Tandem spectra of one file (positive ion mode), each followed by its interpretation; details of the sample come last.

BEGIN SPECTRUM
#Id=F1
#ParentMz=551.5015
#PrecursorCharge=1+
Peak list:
495.2644[40]
439.2019[80]
383.1391[64]
109.1011[71] "C8H13+"
95.0856[100] "C7H11+"
85.1014[73] "C6H13+"
83.0858[54] "C6H11+"
81.0702[57] "C6H9+"
71.0860[96] "C5H11+"
57.0705[92] "C4H9+"
END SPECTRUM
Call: Ion formula probably C35H67O4+. tR 9.0 min.

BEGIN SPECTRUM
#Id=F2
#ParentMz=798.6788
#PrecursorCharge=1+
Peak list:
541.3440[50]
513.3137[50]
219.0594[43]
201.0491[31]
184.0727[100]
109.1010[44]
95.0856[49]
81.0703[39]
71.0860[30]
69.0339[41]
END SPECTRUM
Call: Low-mass fragments fit 109.1010 C8H13+, 95.0856 C7H11+, 81.0703 C6H9+, 71.0860 C5H11+, 69.0339 C4H5O+. Formula: undetermined. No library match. tR 9.0 min.

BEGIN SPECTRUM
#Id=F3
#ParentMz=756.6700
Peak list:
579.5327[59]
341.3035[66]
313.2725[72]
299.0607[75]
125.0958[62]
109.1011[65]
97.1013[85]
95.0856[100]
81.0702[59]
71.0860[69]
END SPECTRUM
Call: Low-mass fragments fit 109.1011 C8H13+, 97.1013 C7H13+, 95.0856 C7H11+, 81.0702 C6H9+, 71.0860 C5H11+. Formula: undetermined. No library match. tR 9.1 min.

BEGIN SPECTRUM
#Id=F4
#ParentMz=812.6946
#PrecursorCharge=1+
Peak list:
511.3981[27] "C30H55O6+"
227.1268[100] "C12H19O4+"
189.1115[55] "C9H17O4+"
184.0727[19] "C9H12O4+•"
125.0958[47] "C8H13O+"
109.1010[24] "C8H13+"
97.1012[39] "C7H13+"
95.0856[31] "C7H11+"
85.1014[20] "C6H13+"
71.0860[22] "C5H11+"
END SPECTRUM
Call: Ion formula probably C48H94NO8+. tR 9.4 min.

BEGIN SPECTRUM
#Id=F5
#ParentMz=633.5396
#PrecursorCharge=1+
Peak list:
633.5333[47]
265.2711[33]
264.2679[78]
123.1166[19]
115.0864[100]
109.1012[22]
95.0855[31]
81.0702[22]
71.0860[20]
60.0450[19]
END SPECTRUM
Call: Low-mass fragments fit 115.0864 C5H11N2O+, 109.1012 C8H13+, 95.0855 C7H11+, 81.0702 C6H9+, 71.0860 C5H11+, 60.0450 C2H6NO+. Formula: undetermined. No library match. tR 9.5 min.

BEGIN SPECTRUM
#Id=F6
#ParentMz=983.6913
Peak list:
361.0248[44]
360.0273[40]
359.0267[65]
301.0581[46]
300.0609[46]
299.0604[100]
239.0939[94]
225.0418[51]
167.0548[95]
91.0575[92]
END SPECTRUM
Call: Formula: undetermined. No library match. tR 9.6 min.

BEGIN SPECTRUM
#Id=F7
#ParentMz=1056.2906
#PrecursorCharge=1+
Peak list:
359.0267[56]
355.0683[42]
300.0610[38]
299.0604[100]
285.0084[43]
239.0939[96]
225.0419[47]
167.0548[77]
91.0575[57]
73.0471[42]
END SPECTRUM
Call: Reads as siloxane background ion. (p = 0.95). tR 9.7 min.

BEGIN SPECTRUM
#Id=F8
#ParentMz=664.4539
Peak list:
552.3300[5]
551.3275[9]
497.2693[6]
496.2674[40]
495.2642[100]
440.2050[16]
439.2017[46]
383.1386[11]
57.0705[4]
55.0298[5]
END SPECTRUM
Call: Likely Tris(2,4-di-tert-butylphenyl)phosphate, CC(C)(C)c1ccc(OP(=O)(Oc2ccc(C(C)(C)C)cc2C(C)(C)C)Oc2ccc(C(C)(C)C)cc2C(C)(C)C)c(C(C)(C)C)c1 (C42H63O4P, [M+H]+). Class: Organic phosphoric acids and derivatives. What was isolated is the M+1 isotope of that ion. (p = 0.78). tR 9.7 min.

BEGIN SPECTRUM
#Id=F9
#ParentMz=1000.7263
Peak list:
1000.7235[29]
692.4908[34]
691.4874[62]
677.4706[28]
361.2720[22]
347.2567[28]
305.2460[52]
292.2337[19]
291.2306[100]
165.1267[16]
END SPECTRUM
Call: Formula: undetermined. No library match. tR 9.9 min.

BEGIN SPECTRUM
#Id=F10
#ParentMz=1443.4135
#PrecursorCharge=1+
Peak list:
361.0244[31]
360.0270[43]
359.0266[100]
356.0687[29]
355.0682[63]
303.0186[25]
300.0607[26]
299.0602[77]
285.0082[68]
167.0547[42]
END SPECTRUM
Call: Reads as siloxane background ion. (p = 0.95). tR 10.0 min.

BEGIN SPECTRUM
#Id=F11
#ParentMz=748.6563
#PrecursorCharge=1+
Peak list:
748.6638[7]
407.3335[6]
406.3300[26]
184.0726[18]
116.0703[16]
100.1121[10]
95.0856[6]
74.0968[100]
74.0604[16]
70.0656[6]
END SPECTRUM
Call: Low-mass fragments fit 116.0703 C5H10NO2+, 100.1121 C6H14N+, 95.0856 C7H11+, 74.0968 C4H12N+, 74.0604 C3H8NO+, 70.0656 C4H8N+. Formula candidates: C43H91NO6P+, score 0.18. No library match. tR 10.0 min.

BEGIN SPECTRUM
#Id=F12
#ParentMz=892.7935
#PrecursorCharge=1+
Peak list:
279.2308[60] "C18H31O2+"
251.2360[42] "C17H31O+"
183.1373[75] "C11H19O2+"
153.1268[58] "C10H17O+"
123.1165[46]
121.1008[45]
109.1011[77] "C8H13+"
95.0856[100] "C7H11+"
83.0858[53] "C6H11+"
81.0701[69] "C6H9+"
END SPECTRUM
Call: Ion formula probably C55H106NO7+. tR 10.3 min.

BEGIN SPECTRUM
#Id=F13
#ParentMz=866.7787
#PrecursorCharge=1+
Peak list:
551.5012[37] "C35H67O4+"
313.2722[29] "C19H37O3+"
123.1165[38]
109.1010[77] "C8H13+"
97.1012[41] "C7H13+"
95.0856[100] "C7H11+"
85.1013[39] "C6H13+"
83.0857[52] "C6H11+"
81.0701[67] "C6H9+"
71.0859[48] "C5H11+"
END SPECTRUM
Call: Ion formula probably C53H104NO7+. tR 10.4 min.

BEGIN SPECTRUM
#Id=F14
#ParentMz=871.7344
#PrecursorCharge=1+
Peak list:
871.7319[100] "C53H100NaO7+ (precursor)"
616.4969[28]
615.4934[89] "C37H68NaO5+"
551.5015[13]
322.2420[11]
321.2385[89] "C18H34NaO3+"
109.1011[15] "C8H13+"
95.0856[23] "C7H11+"
85.1014[11] "C6H13+"
81.0701[14] "C6H9+"
END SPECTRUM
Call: Ion formula probably C53H100NaO7+. tR 10.4 min.

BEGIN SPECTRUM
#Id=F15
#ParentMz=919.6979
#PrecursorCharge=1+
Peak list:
269.0434[50]
239.0935[92]
197.0205[100] "C7H10KO4+"
109.1011[60] "C8H13+"
105.0700[55] "C8H9+"
98.1061[56]
95.0856[68] "C7H11+"
89.0597[50]
83.0857[49] "C6H11+"
81.0702[68] "C6H9+"
END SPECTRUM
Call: Likely formula C53H100O9 ([M+K]+, ion C53H100KO9+). This ion alone may not settle the call. (p = 0.74). tR 10.6 min.

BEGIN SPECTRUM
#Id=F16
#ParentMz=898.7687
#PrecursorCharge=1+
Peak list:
467.3718[28] "C28H51O5+"
123.1167[28]
109.1011[100] "C8H13+"
97.1013[46] "C7H13+"
95.0857[65] "C7H11+"
85.1014[39] "C6H13+"
83.0858[42] "C6H11+"
81.0702[55] "C6H9+"
71.0860[47] "C5H11+"
67.0548[38] "C5H7+"
END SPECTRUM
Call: Likely formula C53H100O9 ([M+NH4]+, ion C53H104NO9+). (p = 0.82). tR 10.7 min.

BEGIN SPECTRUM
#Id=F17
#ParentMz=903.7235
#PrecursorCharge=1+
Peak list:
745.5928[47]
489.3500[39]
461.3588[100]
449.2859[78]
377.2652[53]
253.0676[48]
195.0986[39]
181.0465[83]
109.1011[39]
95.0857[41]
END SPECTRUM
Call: Low-mass fragments fit 109.1011 C8H13+, 95.0857 C7H11+. Formula: undetermined. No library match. tR 10.7 min.

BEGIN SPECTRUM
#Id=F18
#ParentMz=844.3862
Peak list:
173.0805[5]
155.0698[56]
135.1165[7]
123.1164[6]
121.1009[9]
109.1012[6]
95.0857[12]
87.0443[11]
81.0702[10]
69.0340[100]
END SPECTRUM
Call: Low-mass fragments fit 135.1165 C10H15+, 109.1012 C8H13+, 95.0857 C7H11+, 87.0443 C4H7O2+, 81.0702 C6H9+, 69.0340 C4H5O+. Formula: undetermined. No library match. tR 10.7 min.

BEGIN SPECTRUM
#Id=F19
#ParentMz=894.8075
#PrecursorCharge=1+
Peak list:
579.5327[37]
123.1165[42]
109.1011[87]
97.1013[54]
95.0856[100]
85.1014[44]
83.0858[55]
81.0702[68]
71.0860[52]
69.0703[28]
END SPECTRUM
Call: Low-mass fragments fit 109.1011 C8H13+, 97.1013 C7H13+, 95.0856 C7H11+, 85.1014 C6H13+, 83.0858 C6H11+, 81.0702 C6H9+, 71.0860 C5H11+, 69.0703 C5H9+. Formula: undetermined. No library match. tR 10.8 min.

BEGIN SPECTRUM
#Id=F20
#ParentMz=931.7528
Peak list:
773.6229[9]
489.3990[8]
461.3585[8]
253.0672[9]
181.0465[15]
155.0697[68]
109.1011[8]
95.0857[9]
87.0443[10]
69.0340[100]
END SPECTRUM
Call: Low-mass fragments fit 109.1011 C8H13+, 95.0857 C7H11+, 87.0443 C4H7O2+, 69.0340 C4H5O+. Formula: undetermined. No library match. tR 11.0 min.

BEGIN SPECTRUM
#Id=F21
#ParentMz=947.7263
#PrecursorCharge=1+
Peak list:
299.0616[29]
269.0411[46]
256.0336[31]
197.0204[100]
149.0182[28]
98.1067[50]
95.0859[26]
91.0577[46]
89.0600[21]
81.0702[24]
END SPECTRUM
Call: Low-mass fragments fit 95.0859 C7H11+, 89.0600 C4H9O2+, 81.0702 C6H9+. Formula: undetermined. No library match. tR 11.0 min.

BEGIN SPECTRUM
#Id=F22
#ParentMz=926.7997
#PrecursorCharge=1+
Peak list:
579.5333[29] "C37H71O4+"
123.1166[31]
109.1011[100] "C8H13+"
97.1013[53] "C7H13+"
95.0857[68] "C7H11+"
85.1015[43] "C6H13+"
83.0858[40] "C6H11+"
81.0702[57] "C6H9+"
71.0860[50] "C5H11+"
67.0547[41] "C5H7+"
END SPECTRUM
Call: Ion formula probably C55H108NO9+. (p = 0.59). tR 11.1 min.

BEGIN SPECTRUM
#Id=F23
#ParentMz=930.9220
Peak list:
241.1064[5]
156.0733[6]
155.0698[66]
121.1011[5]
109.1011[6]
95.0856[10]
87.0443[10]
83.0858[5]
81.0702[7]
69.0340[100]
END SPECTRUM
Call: Low-mass fragments fit 109.1011 C8H13+, 95.0856 C7H11+, 87.0443 C4H7O2+, 81.0702 C6H9+, 69.0340 C4H5O+. Formula: undetermined. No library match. tR 11.7 min.

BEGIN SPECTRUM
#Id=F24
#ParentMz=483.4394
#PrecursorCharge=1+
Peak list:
149.0179[36]
147.0646[57] "C6H11O4+"
129.0542[80] "C6H9O3+"
111.0439[33] "C6H7O2+"
101.0598[66] "C5H9O2+"
89.0600[27]
85.1014[86] "C6H13+"
80.9482[33]
71.0860[100] "C5H11+"
57.0705[81] "C4H9+"
END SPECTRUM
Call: Likely formula C30H58O4 ([M+H]+, ion C30H59O4+). Class: Fatty Acyls. (p = 0.82). tR 12.3 min.
Structure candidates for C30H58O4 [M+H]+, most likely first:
bis(10-methylundecyl) hexanedioate, CC(C)CCCCCCCCCOC(=O)CCCCC(=O)OCCCCCCCCCC(C)C (0.18)
didodecyl hexanedioate, CCCCCCCCCCCCOC(=O)CCCCC(=O)OCCCCCCCCCCCC (0.11)
none of these (0.71)

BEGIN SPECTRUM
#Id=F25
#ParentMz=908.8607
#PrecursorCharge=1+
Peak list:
123.1167[40]
121.1010[36]
111.1168[35] "C8H15+"
109.1011[65] "C8H13+"
97.1013[61] "C7H13+"
95.0857[100] "C7H11+"
85.1014[48] "C6H13+"
83.0858[56] "C6H11+"
81.0702[72] "C6H9+"
71.0860[56] "C5H11+"
END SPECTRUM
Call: Likely formula C57H110O6 ([M+NH4]+, ion C57H114NO6+). Class: Glycerolipids. (p = 0.88). tR 12.8 min.

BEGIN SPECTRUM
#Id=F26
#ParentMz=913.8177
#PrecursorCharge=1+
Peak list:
913.8166[81] "C57H110NaO6+ (precursor)"
607.5643[91]
123.1164[44]
109.1012[65] "C8H13+"
97.1014[62] "C7H13+"
95.0857[100] "C7H11+"
85.1014[61] "C6H13+"
83.0859[48] "C6H11+"
81.0702[60] "C6H9+"
71.0860[69] "C5H11+"
END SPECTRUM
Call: Ion formula probably C57H110NaO6+. tR 13.3 min.

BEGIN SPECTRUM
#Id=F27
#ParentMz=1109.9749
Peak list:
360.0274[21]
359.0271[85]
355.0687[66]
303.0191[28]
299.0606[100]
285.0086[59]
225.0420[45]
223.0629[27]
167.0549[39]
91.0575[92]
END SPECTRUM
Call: Reads as siloxane background ion. (p = 0.95). tR 13.6 min.

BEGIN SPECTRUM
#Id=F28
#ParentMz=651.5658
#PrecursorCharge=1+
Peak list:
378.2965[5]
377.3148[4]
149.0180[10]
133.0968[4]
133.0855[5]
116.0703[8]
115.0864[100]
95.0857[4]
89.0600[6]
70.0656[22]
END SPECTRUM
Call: Low-mass fragments fit 116.0703 C5H10NO2+, 115.0864 C5H11N2O+, 89.0600 C4H9O2+, 70.0656 C4H8N+. Formula candidates: C39H75N2O5+, score 0.21. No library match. tR 17.7 min.

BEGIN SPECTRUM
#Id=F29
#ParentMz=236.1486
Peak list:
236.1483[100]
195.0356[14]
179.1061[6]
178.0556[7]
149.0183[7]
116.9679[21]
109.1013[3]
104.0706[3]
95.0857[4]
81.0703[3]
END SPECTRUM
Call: Ion formula probably C10H22NO5+. The call may need more than this one scan. tR 18.3 min.

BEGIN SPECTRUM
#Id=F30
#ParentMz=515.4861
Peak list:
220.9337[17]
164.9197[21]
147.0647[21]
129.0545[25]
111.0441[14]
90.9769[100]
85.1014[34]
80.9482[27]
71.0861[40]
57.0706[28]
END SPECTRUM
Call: Low-mass fragments fit 111.0441 C6H7O2+, 85.1014 C6H13+, 71.0861 C5H11+, 57.0706 C4H9+. Formula: undetermined. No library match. tR 19.8 min.

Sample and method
Sample origin: Mus musculus
Acquired on: Q Exactive Plus
Treatment: imidacloprid
Material: cells
Strain: Neuro-2a
Project: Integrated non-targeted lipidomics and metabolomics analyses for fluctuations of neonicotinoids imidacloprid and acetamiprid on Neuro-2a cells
